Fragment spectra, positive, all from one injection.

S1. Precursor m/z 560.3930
medium [10–40 %] | 560.3940 [C33H54NO6+ (precursor)] / 501.3780 / 413.3164 / 412.3174 / 384.2966 / 255.2112 [C19H27+] / 161.1326 [C12H17+]
tall [> 40 %] | 500.3726 [C31H50NO4+] / 383.2936 [C26H39O2+] / 273.2206 [C19H29O+]
Ion formula probably C33H54NO6+. Observed at 467 s.

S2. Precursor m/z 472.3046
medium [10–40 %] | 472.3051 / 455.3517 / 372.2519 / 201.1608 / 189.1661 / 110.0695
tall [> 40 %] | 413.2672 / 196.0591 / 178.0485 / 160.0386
Ion formula probably C28H42NO5+. Observed at 469 s.

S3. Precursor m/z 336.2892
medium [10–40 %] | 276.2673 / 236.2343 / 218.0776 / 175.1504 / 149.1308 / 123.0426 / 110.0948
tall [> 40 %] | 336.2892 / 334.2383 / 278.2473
Composition C21H38NO2+; not identified further. Observed at 475 s.

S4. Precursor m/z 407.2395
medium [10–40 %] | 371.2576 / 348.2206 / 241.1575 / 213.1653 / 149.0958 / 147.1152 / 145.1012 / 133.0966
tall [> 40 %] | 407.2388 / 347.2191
Ion formula probably C21H36NaO6+. Observed at 475 s.

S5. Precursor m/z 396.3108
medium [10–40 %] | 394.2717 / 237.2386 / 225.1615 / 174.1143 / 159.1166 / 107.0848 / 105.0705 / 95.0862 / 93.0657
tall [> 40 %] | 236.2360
Ion formula probably C23H42NO4+. Observed at 475 s.

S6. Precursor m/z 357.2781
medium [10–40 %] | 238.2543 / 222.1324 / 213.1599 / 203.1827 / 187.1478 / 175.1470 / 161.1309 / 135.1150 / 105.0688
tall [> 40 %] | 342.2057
Ion formula probably C24H37O2+. Some main peaks are unassigned, so the spectrum may be mixed. Observed at 476 s.

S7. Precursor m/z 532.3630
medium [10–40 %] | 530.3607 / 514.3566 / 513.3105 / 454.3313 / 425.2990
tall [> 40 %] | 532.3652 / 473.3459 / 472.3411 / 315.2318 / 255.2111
Precursor loses C2H4O2 to 472.3411. Observed at 477 s.

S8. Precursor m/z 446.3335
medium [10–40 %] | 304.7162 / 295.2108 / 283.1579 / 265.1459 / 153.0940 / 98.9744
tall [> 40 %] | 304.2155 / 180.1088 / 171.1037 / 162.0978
No annotation. Observed at 480 s.

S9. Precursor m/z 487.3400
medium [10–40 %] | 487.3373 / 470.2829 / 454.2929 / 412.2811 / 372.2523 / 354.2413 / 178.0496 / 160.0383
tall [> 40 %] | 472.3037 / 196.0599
Composition C30H47O5+; not identified further. This scan alone may not settle the call. Some main peaks are unassigned, so the spectrum may be mixed. Observed at 495 s.

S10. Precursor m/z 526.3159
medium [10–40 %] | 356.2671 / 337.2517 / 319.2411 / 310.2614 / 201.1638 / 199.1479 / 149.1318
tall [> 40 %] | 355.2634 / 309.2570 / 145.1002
Fragments with one fitting formula: 149.1318 C11H17+, 145.1002 C11H13+. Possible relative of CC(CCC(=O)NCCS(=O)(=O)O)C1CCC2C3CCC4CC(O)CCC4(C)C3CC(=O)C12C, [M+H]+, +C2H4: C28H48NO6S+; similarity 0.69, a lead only. Observed at 495 s.

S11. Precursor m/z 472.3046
short [≤ 10 %] | 423.0758
medium [10–40 %] | 472.3052 [C28H42NO5+ (precursor)] / 451.2906 / 415.2818 [C26H39O4+] / 354.2375 [C20H34O5+•] / 197.0636 / 160.0408 / 137.0445 [C4H9O5+]
tall [> 40 %] | 196.0595 [C9H10NO4+] / 178.0488 [C9H8NO3+]
Ion formula probably C28H42NO5+. This scan alone may not settle the call. Observed at 499 s.

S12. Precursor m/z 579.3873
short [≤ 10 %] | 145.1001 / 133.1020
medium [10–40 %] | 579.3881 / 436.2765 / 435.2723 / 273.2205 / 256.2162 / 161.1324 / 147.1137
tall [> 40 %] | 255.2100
Fragments with one fitting formula: 161.1324 C12H17+, 145.1001 C11H13+. Observed at 504 s.

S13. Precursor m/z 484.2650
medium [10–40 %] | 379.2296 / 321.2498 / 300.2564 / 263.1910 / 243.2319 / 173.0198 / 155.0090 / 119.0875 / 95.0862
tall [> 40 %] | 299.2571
Ion formula probably C21H43NO9P+. This scan alone may not settle the call. Observed at 506 s.

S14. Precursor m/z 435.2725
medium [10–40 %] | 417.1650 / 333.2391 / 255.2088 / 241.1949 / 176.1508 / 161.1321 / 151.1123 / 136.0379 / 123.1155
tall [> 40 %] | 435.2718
Ion formula probably C25H39O6+. Observed at 507 s.

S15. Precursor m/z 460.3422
medium [10–40 %] | 410.3051 [C27H40NO2+] / 191.1784 [C14H23+] / 189.1640 [C14H21+] / 187.1482 [C14H19+] / 178.1666 / 175.1478 [C13H19+] / 161.1305 / 135.1161 [C10H15+] / 121.0995
tall [> 40 %] | 177.1628 [C13H21+]
Ion formula probably C28H46NO4+. Observed at 511 s.

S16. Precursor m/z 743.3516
short [≤ 10 %] | 708.3409 [C42H48N2O8+•] / 393.2626 [C23H37O5+] / 181.1052 / 160.1211
medium [10–40 %] | 727.3475 / 726.3459 [C42H50N2O9+•] / 707.3311 [C42H47N2O8+] / 335.2166 [C15H31N2O6+]
tall [> 40 %] | 743.3536 [C42H51N2O10+ (precursor)] / 725.3368
Ion formula probably C42H51N2O10+. Observed at 517 s.
Structure candidates for C42H50N2O10 [M+H]+, most likely first: Disorazole B1, CC=CC(O)C(C)(C)C1CC=CC2OC2C=CC=Cc2nc(co2)C(=O)OC(C(C)(C)C(O)C=CC)CC=CC2OC2C=CC=Cc2nc(co2)C(=O)O1 0.30; CC=CC(O)C(C)(C)C1CC=CC2CC(=CC=Cc3nc(co3)C(=O)OC(C(C)(C)C(O)C=CC)CC=CC3OC3C=CC=Cc3nc(co3)C(=O)O1)O2 0.11; other 0.59

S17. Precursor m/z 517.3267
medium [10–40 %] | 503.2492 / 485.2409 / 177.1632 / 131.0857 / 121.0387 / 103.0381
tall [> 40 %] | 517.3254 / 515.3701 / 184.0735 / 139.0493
Fragments with one fitting formula: 139.0493 C6H7N2O2+, 131.0857 C10H11+, 103.0381 C4H7O3+. Observed at 521 s.

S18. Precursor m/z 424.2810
medium [10–40 %] | 409.2620 / 408.2733 / 406.2757 / 337.2072 / 270.2768 [C17H36NO+] / 205.0514 / 180.1143 / 131.0842 [C10H11+] / 119.0837
tall [> 40 %] | 252.2681 [C17H34N+]
A weak lead: LPE O-15:1, C20H42NO6P, [M+H]+. This scan alone may not settle the call. Observed at 525 s.

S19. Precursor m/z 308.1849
medium [10–40 %] | 308.1865 [C17H26NO4+ (precursor)] / 264.1930 / 155.1408 / 137.0410 / 135.1152 / 110.0632 / 108.0439 [C6H6NO+] / 95.0868
tall [> 40 %] | 290.1732 [C17H24NO3+] / 136.0384 [C7H6NO2+]
Likely formula C17H25NO4 ([M+H]+, ion C17H26NO4+). Observed at 526 s.
Structure candidates for C17H25NO4 [M+H]+, most likely first: 5-(decanoylamino)-2-hydroxybenzoic acid, CCCCCCCCCC(=O)Nc1ccc(O)c(C(=O)O)c1 0.13; 4-(decanoylamino)-2-hydroxybenzoic acid, CCCCCCCCCC(=O)Nc1ccc(C(=O)O)c(O)c1 0.04; other 0.83

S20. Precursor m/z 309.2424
medium [10–40 %] | 149.1308 / 136.0390 / 135.1160 [C10H15+] / 121.1003 [C9H13+] / 119.0865 / 105.0707 / 91.0547 [C7H7+]
tall [> 40 %] | 109.1014 [C8H13+] / 107.0855 [C8H11+] / 95.0856 [C7H11+]
Composition C19H33O3+; not identified further. This scan alone may not settle the call. Observed at 528 s.

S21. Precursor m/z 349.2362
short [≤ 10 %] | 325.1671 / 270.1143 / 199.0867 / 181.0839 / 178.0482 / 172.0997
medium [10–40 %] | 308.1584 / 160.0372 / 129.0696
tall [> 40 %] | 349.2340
Ion formula probably C21H33O4+. Observed at 529 s.

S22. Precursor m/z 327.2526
medium [10–40 %] | 149.1325 [C11H17+] / 105.0705 / 94.0743 / 93.0712 / 91.0533 [C7H7+]
tall [> 40 %] | 135.1165 [C10H15+] / 121.1006 [C9H13+] / 109.1007 [C8H13+] / 107.0857 [C8H11+] / 95.0848 [C7H11+]
Ion formula probably C19H35O4+. This ion alone may not settle the call. Observed at 530 s.

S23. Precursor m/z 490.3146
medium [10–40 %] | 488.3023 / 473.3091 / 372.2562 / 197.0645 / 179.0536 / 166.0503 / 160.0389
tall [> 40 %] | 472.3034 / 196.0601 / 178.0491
Precursor loses H2O to 472.3034. Observed at 533 s.

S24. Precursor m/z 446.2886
short [≤ 10 %] | 346.2382 [C21H32NO3+] / 197.0611 / 161.1286 / 134.0606 [C8H8NO+] / 132.0418 / 107.0848 [C8H11+]
medium [10–40 %] | 446.2876 [C26H40NO5+ (precursor)] / 178.0501 [C9H8NO3+] / 160.0388 [C9H6NO2+]
tall [> 40 %] | 196.0592 [C9H10NO4+]
Ion formula probably C26H40NO5+. Observed at 534 s.

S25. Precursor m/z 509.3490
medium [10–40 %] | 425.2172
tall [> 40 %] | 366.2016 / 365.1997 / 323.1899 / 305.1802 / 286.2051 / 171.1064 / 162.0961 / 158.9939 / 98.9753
No annotation. Observed at 541 s.

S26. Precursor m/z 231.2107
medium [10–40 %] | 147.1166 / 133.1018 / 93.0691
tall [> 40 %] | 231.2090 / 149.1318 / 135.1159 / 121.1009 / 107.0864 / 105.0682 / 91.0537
Ion formula probably C17H27+. Observed at 547 s.

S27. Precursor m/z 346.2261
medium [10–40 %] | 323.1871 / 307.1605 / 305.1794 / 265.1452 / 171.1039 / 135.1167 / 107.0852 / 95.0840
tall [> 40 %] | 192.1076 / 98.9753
Fragments with one fitting formula: 135.1167 C10H15+, 107.0852 C8H11+. Observed at 549 s.

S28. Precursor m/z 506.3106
short [≤ 10 %] | 348.2447 / 330.2325 / 161.1310 / 148.0380 / 136.0420 / 122.0590
medium [10–40 %] | 347.2409 / 329.2293
tall [> 40 %] | 346.2370 [C21H32NO3+] / 328.2259 [C21H30NO2+]
Ion formula probably C28H44NO7+. Observed at 553 s.

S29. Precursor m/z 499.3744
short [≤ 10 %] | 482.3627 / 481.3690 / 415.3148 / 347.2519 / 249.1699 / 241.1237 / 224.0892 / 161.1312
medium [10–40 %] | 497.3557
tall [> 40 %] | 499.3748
Ion formula probably C30H52NaO4+. This scan alone may not settle the call. Observed at 563 s.

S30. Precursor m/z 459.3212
medium [10–40 %] | 203.1763 / 177.1661 / 140.0514 / 134.1073 / 133.1005 [C10H13+] / 121.1014 [C9H13+] / 121.0396 [C6H5N2O+] / 107.0875
tall [> 40 %] | 459.3216 [C27H43N2O4+ (precursor)] / 139.0502 [C6H7N2O2+]
Ion formula probably C27H43N2O4+. Observed at 571 s.
Structure candidates for C27H42N2O4 [M+H]+, most likely first: COCC12CCC(C)(O)CC1CCC1C3CCC(C(=O)Cn4cc(OC)cn4)C3(C)CCC12 0.31; other 0.69

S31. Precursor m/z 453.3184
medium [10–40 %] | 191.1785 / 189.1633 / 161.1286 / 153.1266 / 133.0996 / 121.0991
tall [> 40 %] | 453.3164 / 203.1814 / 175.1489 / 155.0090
Unknown. Observed at 576 s.

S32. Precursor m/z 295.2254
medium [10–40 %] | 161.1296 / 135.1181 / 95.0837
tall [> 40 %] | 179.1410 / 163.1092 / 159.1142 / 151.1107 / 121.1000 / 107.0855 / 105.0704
Composition C18H31O3+; not identified further. Observed at 579 s.

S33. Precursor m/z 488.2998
medium [10–40 %] | 389.2492 / 371.2401 / 353.2296 / 217.1934 [C16H25+] / 153.0437
tall [> 40 %] | 388.2477 [C23H34NO4+] / 370.2361 [C23H32NO3+] / 352.2265 [C23H30NO2+] / 166.0485 [C8H8NO3+] / 148.0377
Likely formula C28H41NO6 ([M+H]+, ion C28H42NO6+). Observed at 587 s.

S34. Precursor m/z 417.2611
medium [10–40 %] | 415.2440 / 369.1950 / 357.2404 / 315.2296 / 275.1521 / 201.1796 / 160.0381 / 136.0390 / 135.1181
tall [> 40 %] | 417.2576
Ion formula probably C23H38NaO5+. This ion alone may not settle the call. Observed at 592 s.

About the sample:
The study covers: Homo sapiens, Rattus norvegicus
Mass spectrometer: maXis
Preparation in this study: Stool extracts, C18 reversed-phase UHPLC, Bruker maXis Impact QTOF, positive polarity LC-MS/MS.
Method: C18 RP-UHPLC, positive mode, Bruker maXis Impact
Material: stool
Project: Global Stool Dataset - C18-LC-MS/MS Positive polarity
